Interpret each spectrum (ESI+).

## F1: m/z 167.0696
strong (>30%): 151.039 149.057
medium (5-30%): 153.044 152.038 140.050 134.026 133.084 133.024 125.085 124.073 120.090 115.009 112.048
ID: Tentative composition C9H11O3+. Much of the strong signal is not assigned to this ion. RT = 9.5 min

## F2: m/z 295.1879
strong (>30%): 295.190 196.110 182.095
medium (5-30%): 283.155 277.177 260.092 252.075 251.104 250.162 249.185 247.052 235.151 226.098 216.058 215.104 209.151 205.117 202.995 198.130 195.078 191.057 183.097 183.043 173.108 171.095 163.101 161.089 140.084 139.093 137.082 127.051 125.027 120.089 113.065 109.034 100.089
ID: Ranked ion formulas (unconfirmed): C12H27N2O6+, score 0.12. Losses from the precursor: H2O to 277.177. RT = 9.6 min

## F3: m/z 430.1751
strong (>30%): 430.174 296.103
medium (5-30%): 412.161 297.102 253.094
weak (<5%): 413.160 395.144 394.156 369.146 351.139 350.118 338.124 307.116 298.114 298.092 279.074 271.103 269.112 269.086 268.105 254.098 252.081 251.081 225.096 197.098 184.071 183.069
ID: Ranked ion formulas (unconfirmed): C19H28NO10+, score 0.33. Losses from the precursor: H2O to 412.161. RT = 9.6 min

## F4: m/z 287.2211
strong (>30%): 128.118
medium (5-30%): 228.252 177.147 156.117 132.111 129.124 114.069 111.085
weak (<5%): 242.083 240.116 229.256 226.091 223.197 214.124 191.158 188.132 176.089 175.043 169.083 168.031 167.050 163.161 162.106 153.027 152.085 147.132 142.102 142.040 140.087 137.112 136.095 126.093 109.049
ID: Ranked ion formulas (unconfirmed): C16H31O4+, score 0.15. RT = 9.8 min

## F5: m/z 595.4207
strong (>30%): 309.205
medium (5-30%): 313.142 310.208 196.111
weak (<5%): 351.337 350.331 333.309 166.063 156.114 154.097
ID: Tentative composition C32H60NaO8+. RT = 9.8 min

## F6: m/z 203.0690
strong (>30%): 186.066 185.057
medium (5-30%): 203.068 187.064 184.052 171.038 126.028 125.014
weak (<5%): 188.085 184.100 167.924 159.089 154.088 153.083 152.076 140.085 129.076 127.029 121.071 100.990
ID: Tentative composition C12H11O3+. A better scan would help confirm this. RT = 10.1 min

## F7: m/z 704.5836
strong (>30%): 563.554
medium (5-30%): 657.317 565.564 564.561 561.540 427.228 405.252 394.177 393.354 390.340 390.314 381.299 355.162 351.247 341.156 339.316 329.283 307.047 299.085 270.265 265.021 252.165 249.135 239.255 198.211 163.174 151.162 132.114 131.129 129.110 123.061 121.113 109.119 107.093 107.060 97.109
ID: By mass alone: 132.114 C5H14N3O+, 131.129 C5H15N4+. RT = 11.1 min

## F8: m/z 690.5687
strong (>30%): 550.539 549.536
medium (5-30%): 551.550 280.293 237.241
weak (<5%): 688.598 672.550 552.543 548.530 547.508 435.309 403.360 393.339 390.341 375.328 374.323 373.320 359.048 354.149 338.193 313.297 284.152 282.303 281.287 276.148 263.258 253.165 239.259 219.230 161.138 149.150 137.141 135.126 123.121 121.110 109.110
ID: Ranked ion formulas (unconfirmed): C42H76NO6+, score 0.47. RT = 11.8 min

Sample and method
Organism listed for the study: Colostethus panamansis
Mass spectrometer: maXis
Setting: dorsal skin
Medium: R2A broth
Extract: ethyl acetate
Project: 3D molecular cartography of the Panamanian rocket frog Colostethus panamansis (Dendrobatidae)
